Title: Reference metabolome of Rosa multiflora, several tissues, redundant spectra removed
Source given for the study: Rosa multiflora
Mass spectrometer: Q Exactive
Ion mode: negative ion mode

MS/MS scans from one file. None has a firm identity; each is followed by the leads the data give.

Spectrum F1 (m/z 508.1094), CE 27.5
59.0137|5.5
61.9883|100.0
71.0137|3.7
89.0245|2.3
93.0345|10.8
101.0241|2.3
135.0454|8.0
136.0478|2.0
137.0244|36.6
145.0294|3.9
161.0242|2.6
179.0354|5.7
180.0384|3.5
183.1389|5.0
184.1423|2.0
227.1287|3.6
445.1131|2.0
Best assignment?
Low-mass fragments fit 93.0345 C6H5O-, 59.0137 C2H3O2-. Formula: undetermined. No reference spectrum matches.

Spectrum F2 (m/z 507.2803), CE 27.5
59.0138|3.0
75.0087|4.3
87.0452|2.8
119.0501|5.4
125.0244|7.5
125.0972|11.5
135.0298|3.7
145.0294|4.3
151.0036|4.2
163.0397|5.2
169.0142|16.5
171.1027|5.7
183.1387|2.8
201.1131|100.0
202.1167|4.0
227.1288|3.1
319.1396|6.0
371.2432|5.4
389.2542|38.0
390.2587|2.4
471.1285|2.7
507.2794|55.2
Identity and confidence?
Low-mass fragments fit 171.1027 C9H15O3-, 125.0972 C8H13O-, 125.0244 C6H5O3-. Formula: undetermined. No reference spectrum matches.

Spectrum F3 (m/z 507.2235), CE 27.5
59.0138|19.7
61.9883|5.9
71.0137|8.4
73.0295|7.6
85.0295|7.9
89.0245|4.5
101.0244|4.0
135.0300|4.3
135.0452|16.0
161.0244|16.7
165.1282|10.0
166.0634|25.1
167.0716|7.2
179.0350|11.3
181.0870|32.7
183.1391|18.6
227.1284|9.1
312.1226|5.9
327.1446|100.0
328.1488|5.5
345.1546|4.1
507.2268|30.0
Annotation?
Tentative composition C26H35O10-.
Annotated peaks: 59.0138 = C2H3O2- | 71.0137 = C3H3O2- | 73.0295 = C3H5O2- | 85.0295 = C4H5O2- | 89.0245 = C3H5O3- | 101.0244 = C4H5O3- | 135.0300 = C4H7O5- | 135.0452 = C8H7O2- | 161.0244 = C9H5O3- | 165.1282 = C11H17O- | 166.0634 = C9H10O3-• | 167.0716 = C9H11O3- | 179.0350 = C9H7O4- | 181.0870 = C10H13O3- | 183.1391 = C11H19O2- | 227.1284 = C12H19O4- | 327.1446 = C16H23O7- (loss of C10H12O3) | 507.2268 = C26H35O10- precursor

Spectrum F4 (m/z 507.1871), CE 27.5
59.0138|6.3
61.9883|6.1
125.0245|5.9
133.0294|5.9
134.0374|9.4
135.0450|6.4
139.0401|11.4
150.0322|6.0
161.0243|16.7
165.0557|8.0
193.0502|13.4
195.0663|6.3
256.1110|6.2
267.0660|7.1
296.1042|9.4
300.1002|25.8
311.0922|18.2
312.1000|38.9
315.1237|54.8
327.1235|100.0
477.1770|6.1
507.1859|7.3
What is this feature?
Tentatively Massonianoside D, COc1cc(C2Oc3c(O)cc(CCCO)cc3C2CO)ccc1OC1OC(CO)C(O)C(O)C1O or a related isomer (C25H32O11, [M-H]-). Class: 2-arylbenzofuran flavonoids.
Annotated peaks: 59.0138 = C2H3O2- | 125.0245 = C6H5O3- | 133.0294 = C8H5O2- | 135.0450 = C8H7O2- | 139.0401 = C7H7O3- | 161.0243 = C9H5O3- | 165.0557 = C9H9O3- | 193.0502 = C10H9O4- | 195.0663 = C10H11O4- | 267.0660 = C16H11O4- | 300.1002 = C17H16O5-• | 311.0922 = C18H15O5- (loss of C7H16O6) | 312.1000 = C18H16O5-• | 315.1237 = C18H19O5- (loss of C7H12O6) | 327.1235 = C19H19O5- (loss of C6H12O6) | 477.1770 = C24H29O10- (loss of CH2O) | 507.1859 = C25H31O11- precursor

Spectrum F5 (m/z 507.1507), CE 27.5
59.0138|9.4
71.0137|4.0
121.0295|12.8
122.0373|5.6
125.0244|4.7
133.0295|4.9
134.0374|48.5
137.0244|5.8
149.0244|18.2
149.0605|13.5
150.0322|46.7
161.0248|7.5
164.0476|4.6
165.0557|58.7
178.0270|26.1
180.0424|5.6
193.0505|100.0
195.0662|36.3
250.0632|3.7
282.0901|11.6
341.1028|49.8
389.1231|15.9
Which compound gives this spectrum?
C24H27O12-; most likely C24H28O12 as [M-H]-. No structure assigned.
Annotated peaks: 59.0138 = C2H3O2- | 71.0137 = C3H3O2- | 121.0295 = C7H5O2- | 125.0244 = C6H5O3- | 133.0295 = C8H5O2- | 134.0374 = C8H6O2-• | 137.0244 = C7H5O3- | 149.0244 = C8H5O3- | 149.0605 = C9H9O2- | 150.0322 = C8H6O3-• | 161.0248 = C9H5O3- | 165.0557 = C9H9O3- | 178.0270 = C9H6O4-• | 193.0505 = C10H9O4- | 195.0662 = C10H11O4- | 282.0901 = C17H14O4-• | 341.1028 = C19H17O6- (loss of C5H10O6)

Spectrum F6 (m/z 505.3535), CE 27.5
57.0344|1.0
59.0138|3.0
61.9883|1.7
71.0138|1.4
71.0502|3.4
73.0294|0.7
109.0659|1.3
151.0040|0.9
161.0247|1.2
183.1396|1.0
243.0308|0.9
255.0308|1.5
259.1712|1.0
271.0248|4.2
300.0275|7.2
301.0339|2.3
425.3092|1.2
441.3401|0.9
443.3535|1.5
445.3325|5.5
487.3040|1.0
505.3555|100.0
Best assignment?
Tentative composition C30H49O6-.
Annotated peaks: 57.0344 = C3H5O- | 59.0138 = C2H3O2- | 71.0138 = C3H3O2- | 71.0502 = C4H7O- | 73.0294 = C3H5O2- | 109.0659 = C7H9O- | 161.0247 = C9H5O3- | 183.1396 = C11H19O2- | 259.1712 = C17H23O2- | 443.3535 = C29H47O3- (loss of CH2O3) | 445.3325 = C28H45O4- (loss of C2H4O2) | 505.3555 = C30H49O6- precursor

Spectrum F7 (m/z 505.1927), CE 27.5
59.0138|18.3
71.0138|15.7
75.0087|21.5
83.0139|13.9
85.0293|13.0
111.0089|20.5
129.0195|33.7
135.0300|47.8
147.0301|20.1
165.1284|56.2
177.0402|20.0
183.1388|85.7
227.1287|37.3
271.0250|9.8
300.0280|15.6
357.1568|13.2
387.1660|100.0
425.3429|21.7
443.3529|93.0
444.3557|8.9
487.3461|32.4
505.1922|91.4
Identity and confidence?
Tentative composition C22H33O13-.
Annotated peaks: 59.0138 = C2H3O2- | 71.0138 = C3H3O2- | 75.0087 = C2H3O3- | 83.0139 = C4H3O2- | 85.0293 = C4H5O2- | 111.0089 = C5H3O3- | 129.0195 = C5H5O4- | 135.0300 = C4H7O5- | 147.0301 = C5H7O5- | 165.1284 = C11H17O- | 177.0402 = C6H9O6- | 183.1388 = C11H19O2- | 227.1287 = C12H19O4- | 357.1568 = C17H25O8- (loss of C5H8O5) | 387.1660 = C18H27O9- (loss of C4H6O4) | 505.1922 = C22H33O13- precursor

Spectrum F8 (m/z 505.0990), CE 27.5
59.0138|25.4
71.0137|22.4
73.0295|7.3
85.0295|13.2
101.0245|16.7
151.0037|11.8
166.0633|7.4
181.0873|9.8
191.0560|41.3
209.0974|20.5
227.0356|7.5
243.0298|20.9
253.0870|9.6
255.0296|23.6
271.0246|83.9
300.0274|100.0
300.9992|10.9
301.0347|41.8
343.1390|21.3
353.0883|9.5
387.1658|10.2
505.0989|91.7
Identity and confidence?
Tentatively Quercetin-3-O-glucosyl-6''-acetate, CC(=O)OCC1OC(Oc2c(-c3ccc(O)c(O)c3)oc3cc(O)cc(O)c3c2=O)C(O)C(O)C1O or a related isomer (C23H22O13, [M-H]-).
Structure candidates for C23H22O13 [M-H]-, most likely first: Quercetin-3-O-glucosyl-6''-acetate, CC(=O)OCC1OC(Oc2c(-c3ccc(O)c(O)c3)oc3cc(O)cc(O)c3c2=O)C(O)C(O)C1O (51%) | CC(=O)OC1C(Oc2c(-c3ccc(O)c(O)c3)oc3cc(O)cc(O)c3c2=O)OC(CO)C(O)C1O (7%) | something else (42%)
Annotated peaks: 59.0138 = C2H3O2- | 71.0137 = C3H3O2- | 73.0295 = C3H5O2- | 85.0295 = C4H5O2- | 101.0245 = C4H5O3- | 181.0873 = C10H13O3- | 191.0560 = C7H11O6- | 209.0974 = C15H13O- | 227.0356 = C13H7O4- | 243.0298 = C13H7O5- | 253.0870 = C16H13O3- | 300.0274 = C15H8O7-• | 353.0883 = C16H17O9- (loss of C7H4O4) | 505.0989 = C23H21O13- precursor

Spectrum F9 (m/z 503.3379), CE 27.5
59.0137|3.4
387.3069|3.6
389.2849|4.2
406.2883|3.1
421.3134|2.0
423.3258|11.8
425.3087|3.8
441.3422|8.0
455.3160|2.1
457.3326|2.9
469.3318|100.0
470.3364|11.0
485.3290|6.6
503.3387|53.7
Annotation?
Composition C30H47O6-; not identified further.

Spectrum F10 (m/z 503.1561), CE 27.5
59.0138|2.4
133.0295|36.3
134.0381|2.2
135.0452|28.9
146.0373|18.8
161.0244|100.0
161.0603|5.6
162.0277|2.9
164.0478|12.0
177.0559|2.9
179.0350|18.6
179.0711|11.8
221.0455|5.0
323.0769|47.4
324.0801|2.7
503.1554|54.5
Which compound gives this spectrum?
Tentatively Khainaoside c, COc1cc(C=CCO)ccc1OC1OC(COC(=O)C=Cc2ccc(O)c(O)c2)C(O)C(O)C1O or a related isomer (C25H28O11, [M-H]-). Class: Organooxygen compounds.
Annotated peaks: 133.0295 = C8H5O2- | 135.0452 = C8H7O2- | 146.0373 = C9H6O2-• | 161.0244 = C9H5O3- | 161.0603 = C10H9O2- | 164.0478 = C9H8O3-• | 179.0350 = C9H7O4- | 179.0711 = C10H11O3- | 221.0455 = C11H9O5- | 323.0769 = C15H15O8- (loss of C10H12O3) | 503.1554 = C25H27O11- precursor

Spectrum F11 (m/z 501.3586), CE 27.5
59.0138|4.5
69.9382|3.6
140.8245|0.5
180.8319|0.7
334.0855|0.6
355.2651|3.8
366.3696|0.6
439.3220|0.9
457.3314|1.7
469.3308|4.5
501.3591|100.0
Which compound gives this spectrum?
Composition C31H49O5-; not identified further.

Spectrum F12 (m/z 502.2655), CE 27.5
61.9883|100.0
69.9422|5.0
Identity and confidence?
Tentative composition C24H40NO10-.

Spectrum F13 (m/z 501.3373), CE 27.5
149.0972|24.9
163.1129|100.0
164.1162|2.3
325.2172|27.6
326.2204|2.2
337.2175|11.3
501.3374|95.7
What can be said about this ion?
Tentatively Cc1cc(Cc2cc(C(C)(C)C)cc(Cc3cc(C)cc(C(C)(C)C)c3O)c2O)c(O)c(C(C)(C)C)c1 or a related isomer (C34H46O3, [M-H]-). Class: Benzene and substituted derivatives.
Structure candidates for C34H46O3 [M-H]-, most likely first: Cc1cc(Cc2cc(C(C)(C)C)cc(Cc3cc(C)cc(C(C)(C)C)c3O)c2O)c(O)c(C(C)(C)C)c1 (42%) | Cc1cc(C(C)(C)C)cc(Cc2cc(C(C)(C)C)cc(Cc3cc(C(C)(C)C)cc(C)c3O)c2O)c1O (29%) | Cc1cc(Cc2ccc(C(C)(C)C)c(Cc3cc(C)cc(C(C)(C)C)c3O)c2O)c(O)c(C(C)(C)C)c1 (4%) | something else (25%)
Annotated peaks: 149.0972 = C10H13O- | 163.1129 = C11H15O- | 325.2172 = C22H29O2- (loss of C12H16O) | 337.2175 = C23H29O2- (loss of C11H16O) | 501.3374 = C34H45O3- precursor

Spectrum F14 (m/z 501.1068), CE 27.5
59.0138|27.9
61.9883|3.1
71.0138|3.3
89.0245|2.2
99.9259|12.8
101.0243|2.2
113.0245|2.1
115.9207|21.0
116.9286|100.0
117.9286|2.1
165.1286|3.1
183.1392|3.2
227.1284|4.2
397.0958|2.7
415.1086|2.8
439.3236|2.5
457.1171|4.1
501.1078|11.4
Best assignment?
Likely inorganic or metal-containing ion.

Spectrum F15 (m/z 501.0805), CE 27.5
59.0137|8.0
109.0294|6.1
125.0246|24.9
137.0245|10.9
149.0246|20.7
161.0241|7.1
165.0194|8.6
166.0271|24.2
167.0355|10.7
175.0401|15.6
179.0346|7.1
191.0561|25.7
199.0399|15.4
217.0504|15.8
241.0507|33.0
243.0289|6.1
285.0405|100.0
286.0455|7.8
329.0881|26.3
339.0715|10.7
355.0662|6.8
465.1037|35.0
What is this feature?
C21H22ClO12-; most likely C21H22O12 as [M+Cl]-. No structure assigned.
Annotated peaks: 59.0137 = C2H3O2- | 109.0294 = C6H5O2- | 125.0246 = C6H5O3- | 137.0245 = C7H5O3- | 149.0246 = C8H5O3- | 161.0241 = C9H5O3- | 165.0194 = C8H5O4- | 166.0271 = C8H6O4-• | 167.0355 = C8H7O4- | 175.0401 = C10H7O3- | 179.0346 = C9H7O4- | 191.0561 = C7H11O6- | 199.0399 = C12H7O3- | 217.0504 = C12H9O4- | 241.0507 = C14H9O4- | 243.0289 = C7H12ClO7- | 285.0405 = C15H9O6- | 329.0881 = C14H17O9- (loss of C7H5ClO3) | 465.1037 = C21H21O12- (loss of HCl)
